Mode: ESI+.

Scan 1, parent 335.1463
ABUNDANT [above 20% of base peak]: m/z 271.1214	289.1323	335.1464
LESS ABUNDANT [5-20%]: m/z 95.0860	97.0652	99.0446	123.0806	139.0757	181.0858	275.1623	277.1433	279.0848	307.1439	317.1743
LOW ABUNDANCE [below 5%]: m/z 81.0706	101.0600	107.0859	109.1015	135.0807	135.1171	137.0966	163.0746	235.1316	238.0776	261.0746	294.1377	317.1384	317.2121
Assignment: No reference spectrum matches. Formula: undetermined. Low-mass fragments fit 107.0859 C8H11+, 99.0446 C5H7O2+, 95.0860 C7H11+, 81.0706 C6H9+. Retention 8.4 min.

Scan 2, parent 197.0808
ABUNDANT [above 20% of base peak]: m/z 81.0705 [C6H9+ (loss of C4H4O4)]	83.0861 [C6H11+ (loss of C4H2O4)]	95.0861 [C7H11+ (loss of C3H2O4)]	105.0703 [C8H9+ (loss of C2H4O4)]	107.0859 [C8H11+ (loss of C2H2O4)]	109.0652 [C7H9O+ (loss of C3H4O3)]	109.1015 [C8H13+ (loss of C2O4)]	111.0808 [C7H11O+ (loss of C3H2O3)]	123.0807	125.0963 [C8H13O+ (loss of C2O3)]	127.0755 [C7H11O2+ (loss of C3H2O2)]	137.0600 [C8H9O2+ (loss of C2H4O2)]	137.0962	139.0754 [C8H11O2+ (loss of C2H2O2)]	151.1482	155.0703 [C8H11O3+ (loss of C2H2O)]	169.1586
LESS ABUNDANT [5-20%]: m/z 79.0549 [C6H7+ (loss of C4H6O4)]	85.0653 [C5H9O+ (loss of C5H4O3)]	91.0548 [C7H7+ (loss of C3H6O4)]	93.0705 [C7H9+ (loss of C3H4O4)]	97.0653 [C6H9O+ (loss of C4H4O3)]	121.1014	135.0808 [C9H11O+ (loss of CH2O3)]	151.0755 [C9H11O2+ (loss of CH2O2)]	153.0912 [C9H13O2+ (loss of CO2)]	179.0702 [C10H11O3+ (loss of H2O)]	179.1066
Assignment: Likely formula C10H12O4 ([M+H]+, ion C10H13O4+). (p = 0.78). Retention 8.5 min.

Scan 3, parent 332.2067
ABUNDANT [above 20% of base peak]: m/z 111.0807 [C7H11O+]	139.0392 [C7H7O3+ (loss of C9H23NO3)]	153.0910 [C9H13O2+ (loss of C7H17NO4)]	195.1016
LESS ABUNDANT [5-20%]: m/z 83.0496 [C5H7O+]	83.0860 [C6H11+]	85.0654 [C5H9O+]	95.0860 [C7H11+]	97.0653 [C6H9O+]	99.0445 [C5H7O2+]	99.0810 [C6H11O+]	101.0603 [C5H9O2+]	107.0858 [C8H11+]	109.1017 [C8H13+]	121.1015	123.0808	123.1170 [C9H15+]	125.0963 [C8H13O+]	143.1067 [C8H15O2+ (loss of C8H15NO4)]	149.0962 [C10H13O+ (loss of C6H17NO5)]	157.0497 [C7H9O4+ (loss of C9H21NO2)]	167.1070 [C10H15O2+ (loss of C6H15NO4)]	171.1009	181.0861 [C10H13O3+ (loss of C6H17NO3)]	241.1070	251.2008	279.1956	297.1696 [C16H25O5+ (loss of H2O + NH3)]
Assignment: Likely formula C16H26O6 ([M+NH4]+, ion C16H30NO6+). (p = 0.91). Retention 8.5 min.

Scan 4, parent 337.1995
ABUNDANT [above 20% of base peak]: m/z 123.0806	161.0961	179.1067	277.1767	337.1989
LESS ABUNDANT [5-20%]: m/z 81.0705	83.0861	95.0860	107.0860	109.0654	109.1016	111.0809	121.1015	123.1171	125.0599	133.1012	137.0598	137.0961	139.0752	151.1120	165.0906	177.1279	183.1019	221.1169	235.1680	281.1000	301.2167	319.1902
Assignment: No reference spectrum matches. Formula candidates: C17H30NaO5+ (score 0.15, explains 90%). Losses from the precursor: H2O to 319.1902. Low-mass fragments fit 133.1012 C10H13+, 123.1171 C9H15+, 109.1016 C8H13+, 107.0860 C8H11+, 95.0860 C7H11+, 83.0861 C6H11+, 81.0705 C6H9+. Retention 8.5 min.

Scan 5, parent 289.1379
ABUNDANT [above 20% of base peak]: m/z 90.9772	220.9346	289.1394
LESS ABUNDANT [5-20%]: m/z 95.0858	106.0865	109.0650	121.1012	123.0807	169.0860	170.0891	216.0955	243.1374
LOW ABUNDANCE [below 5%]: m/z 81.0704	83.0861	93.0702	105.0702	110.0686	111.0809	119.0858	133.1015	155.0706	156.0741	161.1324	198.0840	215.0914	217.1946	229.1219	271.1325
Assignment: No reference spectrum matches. Formula: undetermined. Low-mass fragments fit 106.0865 C4H12NO2+, 95.0858 C7H11+, 83.0861 C6H11+, 81.0704 C6H9+. Retention 8.5 min.

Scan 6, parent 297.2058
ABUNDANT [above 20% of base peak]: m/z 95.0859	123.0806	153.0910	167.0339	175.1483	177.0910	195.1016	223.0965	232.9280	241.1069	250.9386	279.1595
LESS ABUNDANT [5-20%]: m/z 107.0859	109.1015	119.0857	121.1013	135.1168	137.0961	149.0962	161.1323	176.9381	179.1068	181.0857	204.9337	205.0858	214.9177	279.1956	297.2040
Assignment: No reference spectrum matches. Formula: undetermined. Losses from the precursor: H2O to 279.1956. Low-mass fragments fit 161.1323 C12H17+, 135.1168 C10H15+, 119.0857 C9H11+, 109.1015 C8H13+, 107.0859 C8H11+, 95.0859 C7H11+. Retention 8.6 min.

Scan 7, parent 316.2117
ABUNDANT [above 20% of base peak]: m/z 95.0860 [C7H11+]	97.0653 [C6H9O+]	109.1015 [C8H13+]	121.1015	123.0806	123.1171 [C9H15+ (loss of C7H15NO5)]	155.1066 [C9H15O2+ (loss of C7H15NO3)]	167.1429 [C11H19O+ (loss of C5H11NO4)]	263.2005
LESS ABUNDANT [5-20%]: m/z 107.0860 [C8H11+]	111.0807 [C7H11O+]	113.0601 [C6H9O2+]	125.0964 [C8H13O+ (loss of C8H17NO4)]	127.1119 [C8H15O+ (loss of C8H15NO4)]	137.0962	139.0755 [C8H11O2+ (loss of C8H19NO3)]	141.0546 [C7H9O3+ (loss of C9H21NO2)]	147.1166 [C11H15+ (loss of C5H15NO5)]	149.1325 [C11H17+ (loss of C5H13NO5)]	163.1478 [C12H19+ (loss of C4H11NO5)]	171.1185	179.1072	187.1481 [C14H19+ (loss of C2H11NO5)]	205.1589 [C14H21O+ (loss of C2H9NO4)]	225.1121	245.1897	281.1752 [C16H25O4+ (loss of H2O + NH3)]	281.2115
Assignment: Likely formula C16H26O5 ([M+NH4]+, ion C16H30NO5+). (p = 0.92). Retention 8.6 min.

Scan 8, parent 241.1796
ABUNDANT [above 20% of base peak]: m/z 95.0860 [C7H11+ (loss of C7H14O3)]	97.0652 [C6H9O+ (loss of C8H16O2)]	107.0859 [C8H11+ (loss of C6H14O3)]	109.1015 [C8H13+ (loss of C6H12O3)]	121.1014	123.0806	123.1170 [C9H15+ (loss of C5H10O3)]	125.0962 [C8H13O+ (loss of C6H12O2)]	139.0753 [C8H11O2+ (loss of C6H14O)]	149.0962	165.1274 [C11H17O+ (loss of C3H8O2)]	167.0338	177.0910	181.1223 [C11H17O2+ (loss of C3H8O)]	183.1381 [C11H19O2+ (loss of C3H6O)]	185.0808	195.1015	205.0859	223.0961	223.1304
LESS ABUNDANT [5-20%]: m/z 81.0705 [C6H9+ (loss of C8H16O3)]	101.0237 [C4H5O3+ (loss of C10H20)]	137.0961	147.1168 [C11H15+ (loss of C3H10O3)]	155.0702 [C8H11O3+ (loss of C6H14)]	171.0652	179.1067 [C11H15O2+ (loss of C3H10O)]	183.1019 [C10H15O3+ (loss of C4H10)]
Assignment: Likely formula C14H24O3 ([M+H]+, ion C14H25O3+). (p = 0.78). Retention 8.6 min.

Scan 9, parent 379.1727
ABUNDANT [above 20% of base peak]: m/z 347.1469 [C17H24NaO6+ (loss of CH4O)]	379.1721 [C18H28NaO7+ precursor]
LESS ABUNDANT [5-20%]: m/z 93.0705 [C7H9+]	95.0858 [C7H11+]	109.1016 [C8H13+]	121.1016	122.1049	123.0422 [C5H8NaO2+]	123.0807	137.0584 [C6H10NaO2+]	137.0959	177.0892 [C9H14NaO2+]	265.1053 [C12H18NaO5+ (loss of C6H10O2)]	287.1174	307.1152 [C14H20NaO6+ (loss of C4H8O)]	311.1222	319.1518 [C16H24NaO5+ (loss of C2H4O2)]	321.2044	361.1988
LOW ABUNDANCE [below 5%]: m/z 81.0705 [C6H9+]	97.0654 [C6H9O+]	109.0655 [C7H9O+]	139.0748 [C8H11O2+]	149.0963 [C10H13O+]	167.1055 [C8H16NaO2+]	263.1620 [C14H24NaO3+ (loss of C4H4O4)]	291.0850 [C13H16NaO6+ (loss of C5H12O)]	315.1098
Assignment: Best ion formula, uncertain: C18H28NaO7+. (p = 0.54). Retention 8.6 min.

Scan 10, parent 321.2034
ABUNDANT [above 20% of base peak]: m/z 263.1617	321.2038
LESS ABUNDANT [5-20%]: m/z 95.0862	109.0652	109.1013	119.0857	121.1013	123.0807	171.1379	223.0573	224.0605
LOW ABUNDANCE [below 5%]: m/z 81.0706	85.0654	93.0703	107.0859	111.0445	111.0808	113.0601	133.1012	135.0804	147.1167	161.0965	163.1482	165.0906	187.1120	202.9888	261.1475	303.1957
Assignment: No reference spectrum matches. Formula candidates: C17H30NaO4+ (score 0.13, explains 89%). Low-mass fragments fit 163.1482 C12H19+, 119.0857 C9H11+, 109.1013 C8H13+, 107.0859 C8H11+, 95.0862 C7H11+, 93.0703 C7H9+, 85.0654 C5H9O+, 81.0706 C6H9+. Retention 8.6 min.

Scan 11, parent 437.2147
ABUNDANT [above 20% of base peak]: m/z 337.1253 [C15H22NaO7+ (loss of C6H12O)]	352.1493 [C16H25NaO7+•]	381.1519 [C17H26NaO8+ (loss of C4H8)]	437.2152 [C21H34NaO8+ precursor]
LESS ABUNDANT [5-20%]: m/z 109.0264 [C4H6NaO2+]	127.0370 [C4H8NaO3+]	169.0473 [C6H10NaO4+]	200.0653
LOW ABUNDANCE [below 5%]: m/z 97.0654	123.0807	199.0576
Assignment: Best ion formula, uncertain: C21H34NaO8+. (p = 0.61). Retention 8.6 min.

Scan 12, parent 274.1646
ABUNDANT [above 20% of base peak]: m/z 123.0443 [C7H7O2+ (loss of C6H17NO3)]	201.0757 [C9H13O5+ (loss of C4H11N)]
LESS ABUNDANT [5-20%]: m/z 88.0762	95.0496 [C6H7O+ (loss of C7H17NO4)]	102.0918	106.0867	121.1013	143.0339 [C6H7O4+ (loss of C7H17NO)]	183.0652	256.2633
LOW ABUNDANCE [below 5%]: m/z 123.1168 [C9H15+ (loss of C4H9NO5)]
Assignment: Best ion formula, uncertain: C13H24NO5+. (p = 0.65). Retention 8.6 min.

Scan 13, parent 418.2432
ABUNDANT [above 20% of base peak]: m/z 93.0701 [C7H9+]	95.0861 [C7H11+]	97.0653 [C6H9O+]	99.0445 [C5H7O2+]	109.1014 [C8H13+]	111.0809 [C7H11O+]	113.0600 [C6H9O2+]	123.0807	137.0962	153.0910 [C9H13O2+]	155.1065 [C9H15O2+]
LESS ABUNDANT [5-20%]: m/z 79.0549 [C6H7+]	81.0704 [C6H9+]	95.0497 [C6H7O+]	99.0809 [C6H11O+]	101.0602 [C5H9O2+]	107.0858 [C8H11+]	109.0652 [C7H9O+]	115.0758 [C6H11O2+]	121.1016	125.0968 [C8H13O+]	135.0806 [C9H11O+]	139.0756 [C8H11O2+]	141.0908 [C8H13O2+]	157.0867 [C8H13O3+]	171.1015 [C9H15O3+]	181.1225 [C11H17O2+]	213.1119 [C11H17O4+]
Assignment: Likely formula C20H32O8 ([M+NH4]+, ion C20H36NO8+). (p = 0.86). Retention 8.6 min.

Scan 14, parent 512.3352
ABUNDANT [above 20% of base peak]: m/z 104.1074 [C5H14NO+]	184.0734 [C5H15NO4P+]	512.3347 [C24H51NO8P+ precursor]
LESS ABUNDANT [5-20%]: m/z 86.0970 [C5H12N+]	125.0001 [C2H6O4P+]	494.3247 [C24H49NO7P+ (loss of H2O)]
Assignment: Tentatively the lipid LPC 16:0;O (C24H50NO8P, [M+H]+). (p = 0.99). Retention 8.7 min.

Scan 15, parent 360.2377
ABUNDANT [above 20% of base peak]: m/z 95.0861 [C7H11+]	97.0652 [C6H9O+]	111.0807 [C7H11O+]	119.0857 [C9H11+]	123.0807	137.0961	139.0390 [C7H7O3+]	153.0911 [C9H13O2+]	155.1066 [C9H15O2+]	169.0860 [C9H13O3+ (loss of C9H21NO3)]	195.1016 [C11H15O3+ (loss of C7H19NO3)]	223.0964	269.1020	325.1649
LESS ABUNDANT [5-20%]: m/z 107.0858 [C8H11+]	109.0651 [C7H9O+]	109.1014 [C8H13+]	121.1014	127.0756 [C7H11O2+]	133.1014 [C10H13+]	135.0806 [C9H11O+]	149.0961 [C10H13O+]	165.0913 [C10H13O2+ (loss of C8H21NO4)]	183.1380 [C11H19O2+ (loss of C7H15NO4)]	241.1078	251.0912	297.1694 [C16H25O5+ (loss of C2H9NO)]	319.1522
Assignment: Best ion formula, uncertain: C18H34NO6+. (p = 0.78). Retention 8.7 min.

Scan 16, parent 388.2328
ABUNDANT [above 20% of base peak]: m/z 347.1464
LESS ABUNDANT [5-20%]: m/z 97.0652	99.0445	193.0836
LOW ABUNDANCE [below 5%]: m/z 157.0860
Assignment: Best ion formula, uncertain: C19H34NO7+. Some main peaks are unassigned, so the spectrum may be mixed. Retention 8.7 min.

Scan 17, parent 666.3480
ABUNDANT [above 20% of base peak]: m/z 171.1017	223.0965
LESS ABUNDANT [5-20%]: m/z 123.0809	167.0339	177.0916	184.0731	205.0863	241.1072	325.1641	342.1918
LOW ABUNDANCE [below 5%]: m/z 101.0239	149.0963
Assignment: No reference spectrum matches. Formula candidates: C34H52NO12+ (score 0.16, explains 93%). Retention 8.7 min.

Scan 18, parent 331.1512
ABUNDANT [above 20% of base peak]: m/z 303.1566 [C16H24NaO4+ (loss of CO)]	331.1517 [C17H24NaO5+ precursor]
LESS ABUNDANT [5-20%]: m/z 81.0704 [C6H9+]	95.0861 [C7H11+]	97.0653 [C6H9O+]	97.1016 [C7H13+]	107.0860 [C8H11+]	109.0650 [C7H9O+]	109.1013 [C8H13+]	111.0807 [C7H11O+]	121.1013	123.0808	125.0963 [C8H13O+]	137.0595 [C8H9O2+ (loss of C9H15NaO3)]	137.0961	138.0992	189.1121 [C9H17O4+ (loss of C8H7NaO)]	275.0887 [C13H16NaO5+ (loss of C4H8)]	277.2173	278.1841	296.1938
LOW ABUNDANCE [below 5%]: m/z 83.0861 [C6H11+]	93.0703 [C7H9+]	119.0858 [C9H11+]	138.0629	219.1866	268.1992	285.1459 [C16H22NaO3+ (loss of CH2O2)]
Assignment: Likely formula C17H24O5 ([M+Na]+, ion C17H24NaO5+). (p = 0.83). Retention 8.8 min.

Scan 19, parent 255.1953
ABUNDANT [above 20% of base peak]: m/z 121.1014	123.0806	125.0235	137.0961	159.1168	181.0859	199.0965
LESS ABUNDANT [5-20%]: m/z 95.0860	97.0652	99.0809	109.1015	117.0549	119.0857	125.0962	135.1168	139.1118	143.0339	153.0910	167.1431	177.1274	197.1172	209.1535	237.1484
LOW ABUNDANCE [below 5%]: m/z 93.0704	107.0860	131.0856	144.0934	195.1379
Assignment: Likely formula C15H26O3 ([M+H]+, ion C15H27O3+). Retention 8.8 min.

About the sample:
Instrument: Q Exactive
Method: IODA acquisition, positive mode
Run type: blank
Study: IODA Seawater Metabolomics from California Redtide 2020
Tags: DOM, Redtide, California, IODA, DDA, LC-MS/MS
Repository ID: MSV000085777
